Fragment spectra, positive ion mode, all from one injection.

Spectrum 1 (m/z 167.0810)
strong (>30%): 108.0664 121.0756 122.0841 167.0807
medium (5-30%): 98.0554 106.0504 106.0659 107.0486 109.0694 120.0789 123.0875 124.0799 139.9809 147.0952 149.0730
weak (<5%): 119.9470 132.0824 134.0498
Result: Precursor loses CH2O2 to 121.0756. Low-mass fragments fit 106.0659 C7H8N+. It comes off at 1.4 min.

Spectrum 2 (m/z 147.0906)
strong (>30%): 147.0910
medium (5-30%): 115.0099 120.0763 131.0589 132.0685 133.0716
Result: [M+H]+ of C9H10N2; best candidate, uncertain: Dimethylbenzimidazole, Cc1cc2nc[nH]c2cc1C. (p = 0.63). It comes off at 2.2 min.
Annotated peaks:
- m/z 147.0910 precursor
- m/z 131.0589 C8H7N2+
Possible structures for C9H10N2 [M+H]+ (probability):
- Dimethylbenzimidazole, Cc1cc2nc[nH]c2cc1C 0.63
- other 0.37

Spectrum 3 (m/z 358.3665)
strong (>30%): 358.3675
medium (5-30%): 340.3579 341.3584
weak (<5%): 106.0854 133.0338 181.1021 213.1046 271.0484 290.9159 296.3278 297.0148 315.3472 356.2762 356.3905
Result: Tentative composition C22H48NO2+. It comes off at 6.7 min.

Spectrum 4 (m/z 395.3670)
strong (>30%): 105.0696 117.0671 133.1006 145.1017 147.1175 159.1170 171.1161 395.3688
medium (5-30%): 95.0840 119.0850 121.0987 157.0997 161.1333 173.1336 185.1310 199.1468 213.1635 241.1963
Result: Tentative composition C29H47+. Class: Steroids and steroid derivatives. (p = 0.88). It comes off at 7.2 min.
Annotated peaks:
- m/z 395.3688 precursor
- m/z 241.1963 C18H25+
- m/z 213.1635 C16H21+
- m/z 199.1468 C15H19+
- m/z 185.1310 C14H17+
- m/z 171.1161 C13H15+
- m/z 161.1333 C12H17+
- m/z 159.1170 C12H15+
- m/z 157.0997 C12H13+
- m/z 147.1175 C11H15+
- m/z 145.1017 C11H13+
- m/z 133.1006 C10H13+
- m/z 119.0850 C9H11+
- m/z 105.0696 C8H9+
- m/z 95.0840 C7H11+
Possible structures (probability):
- Ikshusterol, CCC(CCC(C)C1CCC2C3C(O)C=C4CC(O)CCC4(C)C3CCC12C)C(C)C as [M+H-2H2O]+ 0.19
- Stigmast-4-ene-3,6-diol, CCC(CCC(C)C1CCC2C3CC(O)C4=CC(O)CCC4(C)C3CCC12C)C(C)C as [M+H-2H2O]+ 0.04
- CCC(CCC(C)C1CCC2C3C=CC4=CC=CCC4(C)C3CCC12C)C(C)C as [M+H]+ 0.04
- other 0.73

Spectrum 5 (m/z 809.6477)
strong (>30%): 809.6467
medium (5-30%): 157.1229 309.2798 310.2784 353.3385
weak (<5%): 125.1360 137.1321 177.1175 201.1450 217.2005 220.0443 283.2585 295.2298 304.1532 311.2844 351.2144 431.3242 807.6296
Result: Tentative composition C46H90NaO9+. This ion alone may not settle the call. (p = 0.62). It comes off at 8.9 min.
Annotated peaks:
- m/z 809.6467 precursor
- m/z 353.3385 C23H45O2+
- m/z 309.2798 C20H37O2+
- m/z 157.1229 C9H17O2+
- m/z 137.1321 C10H17+

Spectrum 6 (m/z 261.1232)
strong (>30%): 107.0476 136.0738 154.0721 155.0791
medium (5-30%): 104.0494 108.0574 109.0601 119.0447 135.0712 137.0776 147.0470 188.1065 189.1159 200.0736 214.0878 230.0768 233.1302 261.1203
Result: [M+H]+ of C14H16N2O3; a weak lead is cyclo(tyrosyl-prolyl), O=C1NC(Cc2ccc(O)cc2)C(=O)N2CCCC12 or something close to it. Class: Carboxylic acids and derivatives. (p = 0.57). It comes off at 1.3 min.
Annotated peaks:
- m/z 261.1203 precursor
- m/z 188.1065 C12H14NO+
- m/z 119.0447 C3H7N2O3+
- m/z 109.0601 C2H9N2O3+
- m/z 107.0476 C7H7O+
- m/z 104.0494 C7H6N+
Possible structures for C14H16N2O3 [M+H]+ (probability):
- cyclo(tyrosyl-prolyl), O=C1NC(Cc2ccc(O)cc2)C(=O)N2CCCC12 0.57
- other 0.43

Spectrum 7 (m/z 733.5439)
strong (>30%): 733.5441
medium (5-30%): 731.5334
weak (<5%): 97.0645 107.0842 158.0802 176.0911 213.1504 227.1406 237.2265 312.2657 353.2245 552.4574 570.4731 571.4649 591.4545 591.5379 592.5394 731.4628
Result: Tentative composition C38H78NaO11+. This ion alone may not settle the call. It comes off at 8.5 min.

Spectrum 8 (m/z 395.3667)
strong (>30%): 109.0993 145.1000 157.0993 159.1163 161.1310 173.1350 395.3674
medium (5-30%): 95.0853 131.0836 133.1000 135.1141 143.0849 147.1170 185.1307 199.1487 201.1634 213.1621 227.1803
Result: Tentative composition C29H47+. Class: Steroids and steroid derivatives. (p = 0.88). It comes off at 7.2 min.
Annotated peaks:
- m/z 395.3674 precursor
- m/z 227.1803 C17H23+
- m/z 213.1621 C16H21+
- m/z 201.1634 C15H21+
- m/z 199.1487 C15H19+
- m/z 185.1307 C14H17+
- m/z 161.1310 C12H17+
- m/z 159.1163 C12H15+
- m/z 147.1170 C11H15+
- m/z 145.1000 C11H13+
- m/z 143.0849 C11H11+
- m/z 133.1000 C10H13+
- m/z 95.0853 C7H11+
Possible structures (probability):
- Ikshusterol, CCC(CCC(C)C1CCC2C3C(O)C=C4CC(O)CCC4(C)C3CCC12C)C(C)C as [M+H-2H2O]+ 0.19
- Stigmast-4-ene-3,6-diol, CCC(CCC(C)C1CCC2C3CC(O)C4=CC(O)CCC4(C)C3CCC12C)C(C)C as [M+H-2H2O]+ 0.04
- CCC(CCC(C)C1CCC2C3C=CC4=CC=CCC4(C)C3CCC12C)C(C)C as [M+H]+ 0.04
- other 0.73

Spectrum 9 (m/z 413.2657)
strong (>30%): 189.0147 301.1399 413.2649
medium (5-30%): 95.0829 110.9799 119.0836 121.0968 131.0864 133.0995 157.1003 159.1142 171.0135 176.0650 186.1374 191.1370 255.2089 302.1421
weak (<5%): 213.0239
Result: [M+Na]+ of C24H38O4; a weak lead is Dioctyl Phthalate, CCCCCCCCOC(=O)c1ccccc1C(=O)OCCCCCCCC or something close to it. Class: Benzene and substituted derivatives. (p = 0.57). It comes off at 8.4 min.
Annotated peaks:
- m/z 413.2649 precursor
- m/z 301.1399 C16H22NaO4+
- m/z 189.0147 C8H6NaO4+
- m/z 157.1003 C12H13+
- m/z 131.0864 C10H11+
Possible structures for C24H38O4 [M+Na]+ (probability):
- Dioctyl Phthalate, CCCCCCCCOC(=O)c1ccccc1C(=O)OCCCCCCCC 0.57
- Diisooctyl phthalate, CC(C)CCCCCOC(=O)c1ccccc1C(=O)OCCCCCC(C)C 0.08
- 2-O-(2-ethylhexyl) 1-O-octyl benzene-1,2-dicarboxylate, CCCCCCCCOC(=O)c1ccccc1C(=O)OCC(CC)CCCC 0.04
- other 0.31

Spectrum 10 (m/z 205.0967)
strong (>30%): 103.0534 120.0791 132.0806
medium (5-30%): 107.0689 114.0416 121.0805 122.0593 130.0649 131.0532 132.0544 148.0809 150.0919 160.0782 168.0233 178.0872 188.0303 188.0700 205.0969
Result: The ion is C11H13N2O2+. (p = 0.99). It comes off at 1.3 min.
Annotated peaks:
- m/z 205.0969 precursor
- m/z 188.0700 C11H10NO2+
- m/z 178.0872 C10H12NO2+
- m/z 150.0919 C9H12NO+
- m/z 132.0806 C9H10N+
- m/z 130.0649 C9H8N+
- m/z 122.0593 C7H8NO+
- m/z 103.0534 C8H7+

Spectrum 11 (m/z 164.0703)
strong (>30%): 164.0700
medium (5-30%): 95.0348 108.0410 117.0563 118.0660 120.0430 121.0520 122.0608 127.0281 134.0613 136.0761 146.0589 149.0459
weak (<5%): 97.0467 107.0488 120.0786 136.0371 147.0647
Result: Likely formula C9H9NO2 ([M+H]+, ion C9H10NO2+). A better scan would help confirm this. (p = 0.87). It comes off at 2.3 min.
Annotated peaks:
- m/z 146.0589 C9H8NO+
- m/z 136.0761 C8H10NO+
- m/z 122.0608 C7H8NO+
- m/z 120.0430 C7H6NO+
- m/z 118.0660 C8H8N+
- m/z 107.0488 C7H7O+
Possible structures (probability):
- N-methyldopaminechrome, CN1CCC2=CC(=O)C(=O)C=C21 as [M+H]+ 0.12
- Adrenalone, CNCC(=O)c1ccc(O)c(O)c1 as [M+H-H2O]+ 0.03
- other 0.85

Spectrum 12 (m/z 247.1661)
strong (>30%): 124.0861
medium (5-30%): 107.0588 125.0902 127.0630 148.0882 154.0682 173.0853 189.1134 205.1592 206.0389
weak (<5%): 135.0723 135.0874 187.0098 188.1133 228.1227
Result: Tentative composition C12H19N6+. A better scan would help confirm this. (p = 0.88). It comes off at 8.4 min.
Annotated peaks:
- m/z 189.1134 C10H13N4+
- m/z 124.0861 C6H10N3+
- m/z 107.0588 C6H7N2+

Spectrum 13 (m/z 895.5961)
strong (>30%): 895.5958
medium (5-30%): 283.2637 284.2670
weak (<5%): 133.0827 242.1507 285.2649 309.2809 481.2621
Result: [M+Na]+ of C44H88O16; a weak lead is CCCCCCCCCCCCCCCC(=O)OCCOCCOCCOCCOCCOCCOCCOCCOCCOCCOCCOCCOCCOCCO or something close to it. A better scan would help confirm this. (p = 0.62). It comes off at 7.5 min.
Annotated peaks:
- m/z 895.5958 precursor
- m/z 283.2637 C18H35O2+
Possible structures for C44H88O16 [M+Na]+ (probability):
- CCCCCCCCCCCCCCCC(=O)OCCOCCOCCOCCOCCOCCOCCOCCOCCOCCOCCOCCOCCOCCO 0.62
- other 0.38

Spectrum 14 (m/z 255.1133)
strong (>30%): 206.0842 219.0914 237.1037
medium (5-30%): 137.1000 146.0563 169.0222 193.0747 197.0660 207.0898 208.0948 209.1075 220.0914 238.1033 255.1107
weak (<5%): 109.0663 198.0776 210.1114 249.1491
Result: Likely formula C15H14N2O2 ([M+H]+, ion C15H15N2O2+). (p = 0.84). It comes off at 2.5 min.
Annotated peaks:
- m/z 255.1107 precursor
- m/z 219.0914 C15H11N2+
- m/z 209.1075 C14H13N2+
- m/z 193.0747 C13H9N2+

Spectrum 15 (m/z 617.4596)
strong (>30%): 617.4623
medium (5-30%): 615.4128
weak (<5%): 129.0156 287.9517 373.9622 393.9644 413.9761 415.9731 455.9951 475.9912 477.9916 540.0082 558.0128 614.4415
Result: Tentative composition C32H66NaO9+. This ion alone may not settle the call. It comes off at 8.0 min.

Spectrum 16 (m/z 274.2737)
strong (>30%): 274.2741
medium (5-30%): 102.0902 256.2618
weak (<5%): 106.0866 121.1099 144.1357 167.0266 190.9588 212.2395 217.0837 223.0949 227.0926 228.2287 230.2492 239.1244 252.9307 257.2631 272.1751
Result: The ion is C16H36NO2+. A better scan would help confirm this. (p = 0.93). It comes off at 4.9 min.
Annotated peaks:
- m/z 274.2741 precursor
- m/z 256.2618 C16H34NO+
- m/z 230.2492 C14H32NO+
- m/z 106.0866 C4H12NO2+
- m/z 102.0902 C5H12NO+
Possible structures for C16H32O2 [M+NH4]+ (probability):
- Palmitic acid, CCCCCCCCCCCCCCCC(=O)O 0.24
- Methyl pentadecanoate, CCCCCCCCCCCCCCC(=O)OC 0.03
- other 0.73

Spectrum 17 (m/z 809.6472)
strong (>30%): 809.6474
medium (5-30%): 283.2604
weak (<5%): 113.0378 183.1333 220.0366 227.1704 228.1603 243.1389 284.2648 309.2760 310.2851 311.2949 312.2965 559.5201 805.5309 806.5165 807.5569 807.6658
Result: Tentative composition C46H90NaO9+. This ion alone may not settle the call. It comes off at 8.9 min.

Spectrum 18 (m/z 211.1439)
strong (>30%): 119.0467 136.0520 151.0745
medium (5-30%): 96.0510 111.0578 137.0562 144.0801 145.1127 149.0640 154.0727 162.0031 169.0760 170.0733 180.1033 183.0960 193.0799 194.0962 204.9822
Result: Likely formula C11H18N2O2 ([M+H]+, ion C11H19N2O2+). (p = 0.77). It comes off at 2.3 min.
Annotated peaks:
- m/z 151.0745 C9H11O2+
- m/z 144.0801 C10H10N+

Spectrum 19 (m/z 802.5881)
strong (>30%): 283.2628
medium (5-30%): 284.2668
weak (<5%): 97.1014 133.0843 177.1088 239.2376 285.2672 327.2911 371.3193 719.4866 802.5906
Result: [M+NH4]+ of C40H80O14; probably CCCCCCCCCCCCCCCC(=O)OCCOCCOCCOCCOCCOCCOCCOCCOCCOCCOCCOCCO or a near isomer. Class: Fatty Acyls. (p = 0.71). It comes off at 7.6 min.
Annotated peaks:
- m/z 802.5906 precursor
- m/z 283.2628 C18H35O2+
- m/z 133.0843 C6H13O3+
Possible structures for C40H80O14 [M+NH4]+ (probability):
- CCCCCCCCCCCCCCCC(=O)OCCOCCOCCOCCOCCOCCOCCOCCOCCOCCOCCOCCO 0.71
- other 0.29

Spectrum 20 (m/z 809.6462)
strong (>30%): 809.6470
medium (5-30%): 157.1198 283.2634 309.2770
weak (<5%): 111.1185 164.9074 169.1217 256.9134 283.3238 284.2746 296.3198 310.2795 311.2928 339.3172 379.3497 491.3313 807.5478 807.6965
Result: Tentative composition C46H90NaO9+. This ion alone may not settle the call. It comes off at 8.9 min.

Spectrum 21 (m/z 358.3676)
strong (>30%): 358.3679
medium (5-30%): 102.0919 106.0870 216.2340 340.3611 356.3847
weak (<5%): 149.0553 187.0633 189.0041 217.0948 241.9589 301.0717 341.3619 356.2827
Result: The ion is C22H48NO2+. A better scan would help confirm this. It comes off at 6.7 min.

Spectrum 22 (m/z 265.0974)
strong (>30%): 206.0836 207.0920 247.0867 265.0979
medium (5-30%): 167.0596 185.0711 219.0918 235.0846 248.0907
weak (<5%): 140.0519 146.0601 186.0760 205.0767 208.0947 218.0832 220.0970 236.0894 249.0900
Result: [M+H]+ of C16H12N2O2, probably Perlolyrine, OCc1ccc(-c2nccc3c2[nH]c2ccccc23)o1. (p = 0.74). It comes off at 3.3 min.
Annotated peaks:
- m/z 265.0979 precursor
- m/z 247.0867 C16H11N2O+
- m/z 235.0846 C15H11N2O+
- m/z 219.0918 C15H11N2+
- m/z 207.0920 C14H11N2+
- m/z 185.0711 C11H9N2O+
- m/z 167.0596 C11H7N2+
Possible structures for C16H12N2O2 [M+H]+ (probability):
- Perlolyrine, OCc1ccc(-c2nccc3c2[nH]c2ccccc23)o1 0.74
- other 0.26

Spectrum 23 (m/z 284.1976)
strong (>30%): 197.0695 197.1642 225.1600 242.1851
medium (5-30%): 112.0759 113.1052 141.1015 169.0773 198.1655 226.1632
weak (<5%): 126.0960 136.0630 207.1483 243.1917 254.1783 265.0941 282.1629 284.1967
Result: The ion is C14H26N3O3+. A better scan would help confirm this. (p = 0.94). It comes off at 2.7 min.
Annotated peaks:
- m/z 284.1967 precursor
- m/z 242.1851 C12H24N3O2+
- m/z 225.1600 C12H21N2O2+
- m/z 207.1483 C12H19N2O+
- m/z 197.1642 C11H21N2O+
- m/z 141.1015 C7H13N2O+
- m/z 112.0759 C6H10NO+
Possible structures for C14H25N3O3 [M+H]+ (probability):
- CC(=O)NCCCCC1NC(=O)C(CC(C)C)NC1=O (in silico) 0.11
- other 0.89

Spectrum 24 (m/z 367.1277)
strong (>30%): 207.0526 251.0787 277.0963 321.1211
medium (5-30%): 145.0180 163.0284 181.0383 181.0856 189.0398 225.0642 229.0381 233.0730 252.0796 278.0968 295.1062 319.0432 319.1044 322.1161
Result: Precursor loses CH2O2 to 321.1211. Candidate ion formulas, none certain: C12H23N4O7S+ (score 0.15, explains 97%). It comes off at 2.0 min.

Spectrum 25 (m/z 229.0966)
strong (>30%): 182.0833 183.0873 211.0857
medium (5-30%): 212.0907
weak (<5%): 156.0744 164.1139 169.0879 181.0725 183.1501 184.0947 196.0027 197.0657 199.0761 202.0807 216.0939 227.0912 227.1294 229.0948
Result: Tentative composition C13H13N2O2+. The call may need more than this one scan. (p = 0.56). It comes off at 2.4 min.
Annotated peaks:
- m/z 211.0857 C13H11N2O+
Possible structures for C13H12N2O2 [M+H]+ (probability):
- 1-(9H-pyrido[3,4-b]indol-1-yl)ethane-1,2-diol, OCC(O)c1nccc2c1[nH]c1ccccc12 0.26
- [1-(hydroxymethyl)-9H-pyrido[3,4-b]indol-3-yl]methanol, OCc1cc2c([nH]c3ccccc32)c(CO)n1 0.03
- [6-(hydroxymethyl)-1H-benzo[f]benzimidazol-7-yl]methanol, OCc1cc2cc3nc[nH]c3cc2cc1CO 0.03
- other 0.68

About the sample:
Sample origin: Actinomycetes
Data set: T ISH SEVEN STRAIN MODELLING
MassIVE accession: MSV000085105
